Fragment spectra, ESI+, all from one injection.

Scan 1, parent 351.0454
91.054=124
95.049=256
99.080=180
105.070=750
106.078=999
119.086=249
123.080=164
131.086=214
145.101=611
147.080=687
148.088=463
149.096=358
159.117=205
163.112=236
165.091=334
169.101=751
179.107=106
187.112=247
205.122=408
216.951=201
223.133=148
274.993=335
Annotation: Ranked ion formulas (unconfirmed): C14H16BrN4O2+ (score 0.35, explains 88%); C17H16ClO4S+ (score 0.23, explains 91%). By mass alone: 149.096 C10H13O+, 145.101 C11H13+, 131.086 C10H11+, 123.080 C8H11O+, 119.086 C9H11+, 105.070 C8H9+, 99.080 C6H11O+, 95.049 C6H7O+, 91.054 C7H7+. Elutes at 6.5 min.

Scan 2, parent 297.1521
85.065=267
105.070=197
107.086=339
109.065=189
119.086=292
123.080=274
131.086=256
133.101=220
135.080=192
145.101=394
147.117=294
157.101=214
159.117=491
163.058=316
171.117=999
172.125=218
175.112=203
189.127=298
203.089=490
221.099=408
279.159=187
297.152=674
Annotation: Ranked ion formulas (unconfirmed): C16H25O3S+ (score 0.88, explains 100%). Under C16H25O3S+: main product ions: 221.099 C13H17OS+, 203.089 C13H15S+, 189.127 C13H17O+, 175.112 C12H15O+, 171.117 C13H15+, 163.058 C10H11S+, 159.117 C12H15+, 157.101 C12H13+, 147.117 C11H15+, 145.101 C11H13+, 135.080 C9H11O+, 133.101 C10H13+, 131.086 C10H11+, 123.080 C8H11O+, 119.086 C9H11+, 109.065 C7H9O+, 107.086 C8H11+, 105.070 C8H9+, 85.065 C5H9O+. Elutes at 6.3 min.

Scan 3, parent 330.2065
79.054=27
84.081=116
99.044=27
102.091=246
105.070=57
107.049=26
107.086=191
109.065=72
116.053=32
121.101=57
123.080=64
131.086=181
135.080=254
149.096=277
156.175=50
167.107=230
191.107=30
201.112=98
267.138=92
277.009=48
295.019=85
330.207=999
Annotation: C20H28NO3+; most likely C20H27NO3 as [M+H]+. No structure assigned. Confidence 0.88. Elutes at 6.1 min.
Peak formulas, by exact mass: 79.054 C6H7+ | 84.081 C5H10N+ | 99.044 C5H7O2+ | 102.091 C5H12NO+ | 105.070 C8H9+ | 107.049 C7H7O+ | 107.086 C8H11+ | 109.065 C7H9O+ | 121.101 C9H13+ | 123.080 C8H11O+ | 131.086 C10H11+ | 135.080 C9H11O+ | 149.096 C10H13O+ | 156.175 C10H22N+ | 167.107 C10H15O2+ | 191.107 C12H15O2+ | 267.138 C18H19O2+ loss of C2H9NO | 330.207 C20H28NO3+ precursor

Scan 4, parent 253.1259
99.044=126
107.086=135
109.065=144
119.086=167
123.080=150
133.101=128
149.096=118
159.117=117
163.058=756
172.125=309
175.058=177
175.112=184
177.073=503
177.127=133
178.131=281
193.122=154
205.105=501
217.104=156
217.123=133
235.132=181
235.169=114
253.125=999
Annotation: Best ion formula, uncertain: C14H21O2S+. Confidence 0.56. Elutes at 6.0 min.
Peak formulas, by exact mass: 99.044 C5H7O2+ | 107.086 C8H11+ | 109.065 C7H9O+ | 119.086 C9H11+ | 123.080 C8H11O+ | 133.101 C10H13+ | 149.096 C10H13O+ | 159.117 C12H15+ loss of C2H6O2S | 163.058 C10H11S+ loss of C4H10O2 | 172.125 C13H16+• | 175.058 C11H11S+ loss of C3H10O2 | 175.112 C12H15O+ loss of C2H6OS | 177.073 C11H13S+ loss of C3H8O2 | 177.127 C12H17O+ loss of C2H4OS | 193.122 C12H17O2+ loss of C2H4S | 205.105 C13H17S+ loss of CH4O2 | 217.104 C14H17S+ loss of 2 H2O | 217.123 C14H17O2+ loss of H4S | 253.125 C14H21O2S+ precursor

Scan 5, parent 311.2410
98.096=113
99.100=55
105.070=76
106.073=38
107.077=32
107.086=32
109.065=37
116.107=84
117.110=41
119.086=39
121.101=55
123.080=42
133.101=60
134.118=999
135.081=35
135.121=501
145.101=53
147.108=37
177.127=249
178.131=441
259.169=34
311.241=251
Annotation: Best ion formula, uncertain: C18H32NO3+. What was isolated is the M+1 isotope of that ion. Confidence 0.67. Elutes at 6.4 min.

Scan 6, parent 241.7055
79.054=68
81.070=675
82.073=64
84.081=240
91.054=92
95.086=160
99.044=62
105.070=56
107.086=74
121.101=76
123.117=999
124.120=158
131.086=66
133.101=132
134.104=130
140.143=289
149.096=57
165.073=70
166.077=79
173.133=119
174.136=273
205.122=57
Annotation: Unassigned. Elutes at 6.0 min.

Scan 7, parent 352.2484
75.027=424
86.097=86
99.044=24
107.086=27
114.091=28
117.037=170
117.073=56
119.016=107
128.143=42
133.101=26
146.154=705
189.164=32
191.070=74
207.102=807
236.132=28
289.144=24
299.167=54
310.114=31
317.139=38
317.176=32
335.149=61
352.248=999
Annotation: Best ion formula, uncertain: C20H34NO4+. Confidence 0.88. Elutes at 6.2 min.
Peak formulas, by exact mass: 86.097 C5H12N+ | 128.143 C8H18N+ | 146.154 C8H20NO+ | 191.070 C11H11O3+ | 207.102 C12H15O3+ | 352.248 C20H34NO4+ precursor

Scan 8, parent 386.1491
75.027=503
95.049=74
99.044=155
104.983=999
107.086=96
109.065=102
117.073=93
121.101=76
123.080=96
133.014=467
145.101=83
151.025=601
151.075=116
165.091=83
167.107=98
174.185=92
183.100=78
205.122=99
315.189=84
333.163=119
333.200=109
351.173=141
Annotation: By mass alone: 174.185 C10H24NO+, 167.107 C10H15O2+, 165.091 C10H13O2+, 145.101 C11H13+, 123.080 C8H11O+, 121.101 C9H13+, 109.065 C7H9O+, 107.086 C8H11+, 99.044 C5H7O2+, 95.049 C6H7O+. Elutes at 6.3 min.

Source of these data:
Source given for the study: environmental samples
Acquired on: Q Exactive
Study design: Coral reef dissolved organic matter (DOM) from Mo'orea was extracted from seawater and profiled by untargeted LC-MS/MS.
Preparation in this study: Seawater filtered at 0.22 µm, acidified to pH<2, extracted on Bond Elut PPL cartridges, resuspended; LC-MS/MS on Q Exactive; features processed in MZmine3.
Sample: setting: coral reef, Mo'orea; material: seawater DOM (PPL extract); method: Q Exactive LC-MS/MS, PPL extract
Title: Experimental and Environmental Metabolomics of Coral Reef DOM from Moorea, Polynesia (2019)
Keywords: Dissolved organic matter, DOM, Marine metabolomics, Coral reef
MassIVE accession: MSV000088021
